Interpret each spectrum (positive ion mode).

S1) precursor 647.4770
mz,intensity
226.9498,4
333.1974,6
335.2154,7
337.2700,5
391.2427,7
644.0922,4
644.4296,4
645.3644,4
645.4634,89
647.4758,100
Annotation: Tentative formulas, best first: C34H68N2O7P+ 0.27. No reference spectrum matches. Eluted at 9.9 min.

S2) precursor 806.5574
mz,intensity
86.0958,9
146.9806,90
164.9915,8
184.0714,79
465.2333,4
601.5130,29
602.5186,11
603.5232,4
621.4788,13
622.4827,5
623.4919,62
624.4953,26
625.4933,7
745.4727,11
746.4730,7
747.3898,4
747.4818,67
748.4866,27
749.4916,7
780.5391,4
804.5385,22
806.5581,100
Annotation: Neutral losses: C3H9N to 747.4818. Fragments with one fitting formula: 86.0958 C5H12N+. No formula scored well. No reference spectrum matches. Eluted at 9.9 min.

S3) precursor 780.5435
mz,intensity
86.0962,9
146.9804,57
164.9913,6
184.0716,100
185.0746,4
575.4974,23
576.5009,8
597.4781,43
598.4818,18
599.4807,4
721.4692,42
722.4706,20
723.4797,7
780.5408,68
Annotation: Neutral losses: C3H9N to 721.4692. Fragments with one fitting formula: 86.0962 C5H12N+. No formula scored well. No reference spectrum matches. Eluted at 10.1 min.

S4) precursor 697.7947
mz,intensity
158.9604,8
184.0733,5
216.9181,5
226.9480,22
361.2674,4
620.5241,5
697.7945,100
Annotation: Likely inorganic or metal-containing ion. Eluted at 10.1 min.

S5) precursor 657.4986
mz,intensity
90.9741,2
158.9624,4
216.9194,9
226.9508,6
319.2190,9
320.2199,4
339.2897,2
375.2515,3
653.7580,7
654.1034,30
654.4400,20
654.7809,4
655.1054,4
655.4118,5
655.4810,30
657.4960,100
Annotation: Best ion formula, uncertain: C39H68NaO6+. What was isolated is the M+2 isotope of that ion. Eluted at 10.2 min.

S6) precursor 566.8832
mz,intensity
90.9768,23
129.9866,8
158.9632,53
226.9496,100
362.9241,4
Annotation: Likely inorganic or metal-containing ion. Eluted at 10.6 min.

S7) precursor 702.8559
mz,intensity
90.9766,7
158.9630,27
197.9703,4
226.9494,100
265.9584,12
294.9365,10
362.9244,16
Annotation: Probably not a sample metabolite as such: salt cluster ion, C7H14O21P2Na9+. Eluted at 10.7 min.

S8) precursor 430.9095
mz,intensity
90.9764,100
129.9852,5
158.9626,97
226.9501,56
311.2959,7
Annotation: Likely inorganic or metal-containing ion. Eluted at 10.8 min.

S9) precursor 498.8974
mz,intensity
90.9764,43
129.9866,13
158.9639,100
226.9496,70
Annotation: Likely inorganic or metal-containing ion. Eluted at 11.1 min.

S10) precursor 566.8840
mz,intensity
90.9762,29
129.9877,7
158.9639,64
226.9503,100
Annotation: Likely inorganic or metal-containing ion. Eluted at 11.1 min.

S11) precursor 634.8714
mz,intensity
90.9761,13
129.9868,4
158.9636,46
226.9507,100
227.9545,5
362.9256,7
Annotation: Likely inorganic or metal-containing ion. Eluted at 11.2 min.

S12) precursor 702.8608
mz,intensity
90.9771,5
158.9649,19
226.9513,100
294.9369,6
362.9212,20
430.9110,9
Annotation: Probably not a sample metabolite as such: salt cluster ion, C7H14O21P2Na9+. A better scan would help confirm this. Eluted at 11.3 min.

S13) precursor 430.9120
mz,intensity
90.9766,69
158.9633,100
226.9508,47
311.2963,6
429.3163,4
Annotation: Likely inorganic or metal-containing ion. Eluted at 11.3 min.

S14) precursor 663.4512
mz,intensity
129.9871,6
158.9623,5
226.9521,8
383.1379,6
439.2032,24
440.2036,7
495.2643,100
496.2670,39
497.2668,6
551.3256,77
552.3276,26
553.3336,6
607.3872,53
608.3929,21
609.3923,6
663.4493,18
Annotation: Composition C42H64O4P+; not identified further. A better scan would help confirm this. Eluted at 11.3 min.

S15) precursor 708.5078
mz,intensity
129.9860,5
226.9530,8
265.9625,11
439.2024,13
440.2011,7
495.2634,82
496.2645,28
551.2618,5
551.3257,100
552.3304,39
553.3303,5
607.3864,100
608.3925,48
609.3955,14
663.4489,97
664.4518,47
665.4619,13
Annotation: Neutral losses: C2H7N to 663.4489. Tentative formulas, best first: C40H70NO9+ 0.25. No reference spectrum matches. Eluted at 11.3 min.

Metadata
Source: Mus musculus
MS platform: impact
Preparation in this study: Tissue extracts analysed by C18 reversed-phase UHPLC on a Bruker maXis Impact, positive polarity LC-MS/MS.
Treatment: Trichomonas colonization
Material: uterus
Method: C18 RP-UHPLC positive maXis Impact
